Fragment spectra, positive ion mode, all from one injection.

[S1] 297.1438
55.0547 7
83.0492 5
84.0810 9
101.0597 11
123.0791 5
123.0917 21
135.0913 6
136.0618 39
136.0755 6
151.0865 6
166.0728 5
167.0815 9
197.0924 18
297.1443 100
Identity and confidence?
Mass differences fit C6H10O4 to 151.0865, C6H10O5 to 135.0913. Small ions: 151.0865 C8H11N2O+, 136.0618 C5H6N5+, 135.0913 C8H11N2+, 123.0917 C7H11N2+, 101.0597 C5H9O2+, 84.0810 C5H10N+, 83.0492 C5H7O+, 55.0547 C4H7+. Often a marker: 136.0618 (protonated adenine), 84.0810 (lysine or pipecolate immonium); isomers are possible. RT = 28 s

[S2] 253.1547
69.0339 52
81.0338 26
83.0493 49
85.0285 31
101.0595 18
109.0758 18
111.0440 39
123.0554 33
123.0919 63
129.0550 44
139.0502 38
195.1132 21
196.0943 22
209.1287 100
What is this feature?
Best ion formula, uncertain: C13H21N2O3+. A better scan would help confirm this. Confidence 0.74. RT = 29 s.
Assigned peaks: 69.0339 C4H5O+ | 81.0338 C5H5O+ | 83.0493 C5H7O+ | 85.0285 C4H5O2+ | 101.0595 C5H9O2+ | 109.0758 C6H9N2+ | 111.0440 C6H7O2+ | 123.0554 C6H7N2O+ | 123.0919 C7H11N2+ | 129.0550 C6H9O3+ | 139.0502 C6H7N2O2+ | 195.1132 C10H15N2O2+ loss of C3H6O | 209.1287 C11H17N2O2+ loss of C2H4O

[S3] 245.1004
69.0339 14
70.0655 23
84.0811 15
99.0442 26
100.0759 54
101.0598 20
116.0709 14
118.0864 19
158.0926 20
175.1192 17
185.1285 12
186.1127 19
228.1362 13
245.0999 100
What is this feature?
Small ions: 116.0709 C5H10NO2+, 101.0598 C5H9O2+, 100.0759 C5H10NO+, 99.0442 C5H7O2+, 84.0811 C5H10N+, 70.0655 C4H8N+, 69.0339 C4H5O+. Often a marker: 84.0811 (lysine or pipecolate immonium), 70.0655 (proline immonium); isomers are possible. RT = 29 s

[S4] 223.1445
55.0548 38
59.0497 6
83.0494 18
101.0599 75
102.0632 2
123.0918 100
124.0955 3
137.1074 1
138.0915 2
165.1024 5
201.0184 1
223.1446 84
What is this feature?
Best ion formula, uncertain: C12H19N2O2+. Confidence 0.84. RT = 30 s.
Assigned peaks: 55.0548 C4H7+ | 59.0497 C3H7O+ | 83.0494 C5H7O+ | 101.0599 C5H9O2+ | 123.0918 C7H11N2+ | 165.1024 C9H13N2O+ loss of C3H6O | 223.1446 C12H19N2O2+ precursor

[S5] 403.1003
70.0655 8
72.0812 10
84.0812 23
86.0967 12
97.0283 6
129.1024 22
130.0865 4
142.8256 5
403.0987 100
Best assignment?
Small ions: 130.0865 C6H12NO2+, 129.1024 C6H13N2O+, 97.0283 C5H5O2+, 86.0967 C5H12N+, 84.0812 C5H10N+, 72.0812 C4H10N+, 70.0655 C4H8N+. Often a marker: 86.0967 (leucine or isoleucine immonium), 84.0812 (lysine or pipecolate immonium), 70.0655 (proline immonium); isomers are possible. RT = 30 s

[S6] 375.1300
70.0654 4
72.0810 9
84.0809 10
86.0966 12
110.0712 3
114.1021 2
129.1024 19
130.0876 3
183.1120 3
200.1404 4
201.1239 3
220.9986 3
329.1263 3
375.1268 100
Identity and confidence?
Mass differences fit CH2O2 to 329.1263. Small ions: 129.1024 C6H13N2O+, 114.1021 C5H12N3+, 110.0712 C5H8N3+, 86.0966 C5H12N+, 84.0809 C5H10N+, 72.0810 C4H10N+, 70.0654 C4H8N+. Often a marker: 86.0966 (leucine or isoleucine immonium), 84.0809 (lysine or pipecolate immonium), 70.0654 (proline immonium); isomers are possible. RT = 30 s

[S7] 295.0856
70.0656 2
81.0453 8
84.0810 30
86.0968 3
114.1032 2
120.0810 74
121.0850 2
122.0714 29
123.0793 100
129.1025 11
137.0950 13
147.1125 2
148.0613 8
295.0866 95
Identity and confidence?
Ion C12H15N4O3S+, likely [M+H]+ of C12H14N4O3S; structure open. Confidence 0.71. RT = 30 s.
Assigned peaks: 81.0453 C4H5N2+ | 84.0810 C5H10N+ | 120.0810 C8H10N+ | 122.0714 C6H8N3+ | 123.0793 C6H9N3+• | 137.0950 C7H11N3+• | 295.0866 C12H15N4O3S+ precursor
Candidates for C12H14N4O3S [M+H]+, with the chance of each: Cc1ncc(Cn2c(C)c(CC(=O)O)sc2=O)c(N)n1 (in silico): 13% | other: 87%

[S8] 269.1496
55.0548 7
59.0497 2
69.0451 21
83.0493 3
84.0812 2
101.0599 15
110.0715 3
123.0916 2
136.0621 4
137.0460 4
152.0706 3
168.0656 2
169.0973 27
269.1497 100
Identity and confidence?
Best ion formula, uncertain: C13H21N2O4+. Another ion of the same compound would help confirm this. Confidence 0.80. RT = 31 s.
Assigned peaks: 55.0548 C4H7+ | 59.0497 C3H7O+ | 69.0451 C3H5N2+ | 83.0493 C5H7O+ | 84.0812 C5H10N+ | 101.0599 C5H9O2+ | 123.0916 C7H11N2+ | 152.0706 C8H10NO2+ | 168.0656 C8H10NO3+ | 169.0973 C8H13N2O2+ | 269.1497 C13H21N2O4+ precursor

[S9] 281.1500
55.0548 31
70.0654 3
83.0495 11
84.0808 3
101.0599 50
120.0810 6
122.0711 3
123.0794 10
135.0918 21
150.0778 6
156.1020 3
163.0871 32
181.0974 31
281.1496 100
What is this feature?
Best ion formula, uncertain: C14H21N2O4+. Another ion of the same compound would help confirm this. Confidence 0.72. RT = 31 s.
Assigned peaks: 55.0548 C4H7+ | 70.0654 C4H8N+ | 83.0495 C5H7O+ | 84.0808 C5H10N+ | 101.0599 C5H9O2+ | 120.0810 C8H10N+ | 135.0918 C8H11N2+ | 156.1020 C8H14NO2+ | 163.0871 C9H11N2O+ | 181.0974 C9H13N2O2+ | 281.1496 C14H21N2O4+ precursor

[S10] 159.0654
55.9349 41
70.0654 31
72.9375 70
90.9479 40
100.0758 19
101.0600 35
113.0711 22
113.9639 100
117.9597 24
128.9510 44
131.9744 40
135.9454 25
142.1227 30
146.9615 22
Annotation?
Small ions: 113.0711 C5H9N2O+, 101.0600 C5H9O2+. RT = 31 s

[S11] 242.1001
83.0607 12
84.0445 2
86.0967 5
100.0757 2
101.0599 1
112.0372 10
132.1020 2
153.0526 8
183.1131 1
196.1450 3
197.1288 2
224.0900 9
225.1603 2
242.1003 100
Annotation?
Likely pantothenic acid, CC(C)(CO)C(O)C(=O)NCCC(=O)O (C9H17NO5, [M+Na]+). Confidence 0.87. RT = 32 s.
Assigned peaks: 84.0445 C4H6NO+ | 86.0967 C5H12N+ | 100.0757 C5H10NO+ | 101.0599 C5H9O2+ | 112.0372 C3H7NNaO2+ | 132.1020 C6H14NO2+ | 153.0526 C6H10NaO3+ loss of C3H7NO2 | 224.0900 C9H15NNaO4+ loss of H2O | 242.1003 C9H17NNaO5+ precursor
Candidates for C9H17NO5 [M+Na]+, with the chance of each: pantothenic acid, CC(C)(CO)C(O)C(=O)NCCC(=O)O: 87% | other: 13%

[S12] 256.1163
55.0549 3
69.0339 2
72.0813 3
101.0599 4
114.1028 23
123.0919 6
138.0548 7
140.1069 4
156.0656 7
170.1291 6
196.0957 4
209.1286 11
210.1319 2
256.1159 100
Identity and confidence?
Ion formula C10H19NNaO5+; adduct and structure open. Another ion of the same compound would help confirm this. RT = 32 s

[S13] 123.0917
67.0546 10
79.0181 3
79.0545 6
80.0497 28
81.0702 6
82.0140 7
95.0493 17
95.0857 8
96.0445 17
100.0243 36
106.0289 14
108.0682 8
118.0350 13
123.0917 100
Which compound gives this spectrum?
Best ion formula, uncertain: C7H11N2+. A better scan would help confirm this. RT = 33 s

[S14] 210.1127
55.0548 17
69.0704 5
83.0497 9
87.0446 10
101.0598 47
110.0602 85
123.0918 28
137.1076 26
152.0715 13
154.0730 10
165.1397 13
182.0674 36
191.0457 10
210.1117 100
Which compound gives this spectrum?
Ion C11H16NO3+, likely [M+H]+ of C11H15NO3; structure open. Confidence 0.78. RT = 34 s.
Assigned peaks: 55.0548 C4H7+ | 69.0704 C5H9+ | 83.0497 C5H7O+ | 87.0446 C4H7O2+ | 101.0598 C5H9O2+ | 110.0602 C6H8NO+ | 152.0715 C8H10NO2+ loss of C3H6O | 210.1117 C11H16NO3+ precursor

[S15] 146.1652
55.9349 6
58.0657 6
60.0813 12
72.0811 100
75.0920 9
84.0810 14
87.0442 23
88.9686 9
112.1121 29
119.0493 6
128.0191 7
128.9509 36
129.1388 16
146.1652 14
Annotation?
Likely spermidine, NCCCCNCCCN (C7H19N3, [M+H]+). Confidence 0.88. RT = 34 s.
Assigned peaks: 58.0657 C3H8N+ loss of C4H12N2 | 60.0813 C3H10N+ loss of C4H10N2 | 72.0811 C4H10N+ (piece *CCCCN) | 75.0920 C3H11N2+ loss of C4H9N | 129.1388 C7H17N2+ loss of NH3 | 146.1652 C7H20N3+ precursor
Candidates for C7H19N3 [M+H]+, with the chance of each: spermidine, NCCCCNCCCN: 88% | other: 12%

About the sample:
Source: Rattus norvegicus
MS platform: Q Exactive
Study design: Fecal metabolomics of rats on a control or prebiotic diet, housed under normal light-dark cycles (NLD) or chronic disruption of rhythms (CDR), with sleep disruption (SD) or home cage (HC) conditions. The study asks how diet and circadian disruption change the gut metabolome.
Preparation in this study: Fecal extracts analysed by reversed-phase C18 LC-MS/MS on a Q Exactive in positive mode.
Material: feces
Treatment: prebiotic diet
Setting: normal light-dark cycle
Project: ONR Primary - Rat - fecal
